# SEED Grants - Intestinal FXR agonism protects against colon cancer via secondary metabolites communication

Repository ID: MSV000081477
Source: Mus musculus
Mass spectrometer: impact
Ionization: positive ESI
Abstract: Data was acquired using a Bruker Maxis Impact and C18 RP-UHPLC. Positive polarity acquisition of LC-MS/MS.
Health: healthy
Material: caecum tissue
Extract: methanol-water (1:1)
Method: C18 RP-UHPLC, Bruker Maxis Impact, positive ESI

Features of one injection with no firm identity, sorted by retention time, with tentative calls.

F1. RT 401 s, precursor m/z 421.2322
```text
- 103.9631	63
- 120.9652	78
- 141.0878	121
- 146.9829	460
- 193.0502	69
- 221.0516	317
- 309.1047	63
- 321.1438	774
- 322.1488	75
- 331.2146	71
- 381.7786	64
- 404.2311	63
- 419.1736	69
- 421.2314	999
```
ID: [M+Na]+ of C18H39O7P; best candidate, uncertain: Tri(butoxyethyl)phosphate, CCCCOCCOP(=O)(OCCOCCCC)OCCOCCCC. (p = 0.58).
Peak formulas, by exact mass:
  m/z 141.0878 C6H14NaO2+
  m/z 321.1438 C12H27NaO6P+
  m/z 421.2314 C18H39NaO7P+ precursor
Chance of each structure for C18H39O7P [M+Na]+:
  Tri(butoxyethyl)phosphate, CCCCOCCOP(=O)(OCCOCCCC)OCCOCCCC: 0.63
  none of these: 0.37

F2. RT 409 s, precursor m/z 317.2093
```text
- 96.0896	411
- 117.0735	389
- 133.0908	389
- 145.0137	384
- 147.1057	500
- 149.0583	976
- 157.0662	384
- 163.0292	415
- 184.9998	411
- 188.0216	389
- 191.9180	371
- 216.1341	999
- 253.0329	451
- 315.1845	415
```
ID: Ion formula probably C18H30NaO3+. A better scan would help confirm this.

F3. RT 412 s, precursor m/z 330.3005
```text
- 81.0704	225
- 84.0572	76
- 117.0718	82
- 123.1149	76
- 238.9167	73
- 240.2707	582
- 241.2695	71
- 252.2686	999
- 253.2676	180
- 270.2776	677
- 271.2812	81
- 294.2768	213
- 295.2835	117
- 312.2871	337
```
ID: The ion is C19H40NO3+. A better scan would help confirm this. (p = 0.98).
Peak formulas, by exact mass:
  m/z 81.0704 C6H9+
  m/z 252.2686 C17H34N+ loss of C2H6O3
  m/z 270.2776 C17H36NO+ loss of C2H4O2

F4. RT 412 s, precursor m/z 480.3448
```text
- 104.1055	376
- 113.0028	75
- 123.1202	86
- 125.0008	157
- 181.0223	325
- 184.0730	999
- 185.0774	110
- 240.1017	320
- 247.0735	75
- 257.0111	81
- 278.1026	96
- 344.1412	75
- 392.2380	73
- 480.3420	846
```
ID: Ion C24H51NO6P+, likely [M+H]+ of C24H50NO6P; structure open.

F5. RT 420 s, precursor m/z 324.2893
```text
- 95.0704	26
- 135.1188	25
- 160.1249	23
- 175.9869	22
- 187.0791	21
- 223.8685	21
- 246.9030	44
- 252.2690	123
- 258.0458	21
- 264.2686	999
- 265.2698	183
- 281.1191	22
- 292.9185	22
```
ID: The ion is C20H38NO2+. A better scan would help confirm this. (p = 0.95).
Peak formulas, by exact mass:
  m/z 252.2690 C17H34N+ loss of C3H4O2
  m/z 264.2686 C18H34N+ loss of C2H4O2

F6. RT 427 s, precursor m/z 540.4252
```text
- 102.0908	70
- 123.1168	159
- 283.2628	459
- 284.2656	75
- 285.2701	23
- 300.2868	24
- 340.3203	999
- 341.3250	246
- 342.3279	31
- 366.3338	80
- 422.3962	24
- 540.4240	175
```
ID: Ion C31H58NO6+, likely [M+H]+ of C31H57NO6; structure open. (p = 0.81).
Peak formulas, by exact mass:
  m/z 102.0908 C5H12NO+
  m/z 123.1168 C9H15+
  m/z 283.2628 C18H35O2+
  m/z 340.3203 C21H42NO2+
  m/z 540.4240 C31H58NO6+ precursor
Chance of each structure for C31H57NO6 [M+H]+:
  CCCCCCCCCCCCCCCC(=O)OCCN1C(C)(C)CC(OC(=O)CCC(=O)O)CC1(C)C (in silico): 0.23
  none of these: 0.77

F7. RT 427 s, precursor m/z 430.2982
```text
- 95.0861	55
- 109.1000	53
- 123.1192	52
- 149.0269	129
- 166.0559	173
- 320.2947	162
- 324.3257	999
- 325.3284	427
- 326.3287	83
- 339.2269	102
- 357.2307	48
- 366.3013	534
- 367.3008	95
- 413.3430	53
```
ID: Ion formula probably C23H44NO4S+. (p = 0.80).
Peak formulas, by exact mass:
  m/z 95.0861 C7H11+
  m/z 109.1000 C8H13+
  m/z 149.0269 C5H9O3S+
  m/z 320.2947 C21H38NO+
  m/z 324.3257 C21H42NO+

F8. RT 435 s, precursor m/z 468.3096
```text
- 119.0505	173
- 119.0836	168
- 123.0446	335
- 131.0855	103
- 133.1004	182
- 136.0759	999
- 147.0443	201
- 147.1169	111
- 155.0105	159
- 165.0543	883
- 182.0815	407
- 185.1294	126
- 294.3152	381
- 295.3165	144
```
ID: Tentatively the lipid FA 20:4 amide of tyrosine (C29H41NO4, [M+H]+). (p = 0.67).
Peak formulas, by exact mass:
  m/z 123.0446 C7H7O2+
  m/z 131.0855 C10H11+
  m/z 133.1004 C10H13+
  m/z 136.0759 C8H10NO+
  m/z 147.0443 C9H7O2+
  m/z 147.1169 C11H15+
  m/z 165.0543 C9H9O3+
  m/z 182.0815 C9H12NO3+

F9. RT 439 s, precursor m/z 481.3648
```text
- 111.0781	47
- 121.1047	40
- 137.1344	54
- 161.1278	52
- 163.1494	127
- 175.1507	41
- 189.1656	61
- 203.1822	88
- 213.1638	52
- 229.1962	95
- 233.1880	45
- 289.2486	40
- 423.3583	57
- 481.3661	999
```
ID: The ion is C30H50NaO3+. A better scan would help confirm this.

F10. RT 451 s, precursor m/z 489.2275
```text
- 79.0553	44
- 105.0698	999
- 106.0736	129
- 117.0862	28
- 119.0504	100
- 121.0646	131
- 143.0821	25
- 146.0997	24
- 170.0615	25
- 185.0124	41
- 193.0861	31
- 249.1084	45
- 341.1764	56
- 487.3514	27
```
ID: Ion formula probably C30H33O6+. Another ion of the same compound would help confirm this. (p = 0.81).
Peak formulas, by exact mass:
  m/z 105.0698 C8H9+
  m/z 121.0646 C8H9O+

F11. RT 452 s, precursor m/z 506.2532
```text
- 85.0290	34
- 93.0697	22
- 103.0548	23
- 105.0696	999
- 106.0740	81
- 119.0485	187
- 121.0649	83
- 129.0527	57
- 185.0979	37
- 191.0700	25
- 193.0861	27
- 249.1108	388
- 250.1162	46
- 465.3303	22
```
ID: Tentatively Cc1ccc(C2OCC(C3OC(c4ccc(C)cc4)OC4COC(c5ccc(C)cc5)OC43)O2)cc1 or a related isomer (C30H32O6, [M+NH4]+). (p = 0.51).
Peak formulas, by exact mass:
  m/z 105.0696 C8H9+
  m/z 119.0485 C8H7O+
  m/z 121.0649 C8H9O+
  m/z 249.1108 C14H17O4+
Chance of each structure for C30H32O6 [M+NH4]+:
  Cc1ccc(C2OCC(C3OC(c4ccc(C)cc4)OC4COC(c5ccc(C)cc5)OC43)O2)cc1: 0.19
  none of these: 0.81

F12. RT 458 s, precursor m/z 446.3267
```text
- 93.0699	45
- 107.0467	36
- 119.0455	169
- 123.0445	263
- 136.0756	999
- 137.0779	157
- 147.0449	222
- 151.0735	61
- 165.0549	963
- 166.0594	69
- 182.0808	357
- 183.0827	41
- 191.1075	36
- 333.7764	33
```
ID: The ion is C27H44NO4+. A better scan would help confirm this. (p = 0.91).
Peak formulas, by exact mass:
  m/z 93.0699 C7H9+
  m/z 123.0445 C7H7O2+
  m/z 136.0756 C8H10NO+
  m/z 165.0549 C9H9O3+
  m/z 182.0808 C9H12NO3+

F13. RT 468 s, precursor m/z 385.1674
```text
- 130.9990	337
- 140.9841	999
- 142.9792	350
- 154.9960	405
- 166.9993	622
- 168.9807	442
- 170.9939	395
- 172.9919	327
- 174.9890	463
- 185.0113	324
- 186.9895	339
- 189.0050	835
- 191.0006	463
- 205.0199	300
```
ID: Likely metal adduct ion. (p = 0.65)

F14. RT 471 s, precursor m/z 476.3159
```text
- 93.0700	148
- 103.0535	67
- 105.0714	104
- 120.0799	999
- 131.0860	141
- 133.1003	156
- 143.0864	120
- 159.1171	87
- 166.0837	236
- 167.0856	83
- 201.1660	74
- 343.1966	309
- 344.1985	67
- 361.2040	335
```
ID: Ion C31H42NO3+, likely [M+H]+ of C31H41NO3; structure open. (p = 0.71).
Peak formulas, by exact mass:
  m/z 93.0700 C7H9+
  m/z 103.0535 C8H7+
  m/z 120.0799 C8H10N+
  m/z 131.0860 C10H11+
  m/z 133.1003 C10H13+
  m/z 159.1171 C12H15+
  m/z 361.2040 C24H27NO2+•

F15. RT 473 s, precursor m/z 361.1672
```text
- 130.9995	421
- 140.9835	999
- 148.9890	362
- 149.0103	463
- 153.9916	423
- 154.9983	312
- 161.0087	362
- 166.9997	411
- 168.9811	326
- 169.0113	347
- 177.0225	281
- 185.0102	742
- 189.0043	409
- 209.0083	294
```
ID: Likely metal adduct ion. A better scan would help confirm this. (p = 0.81)
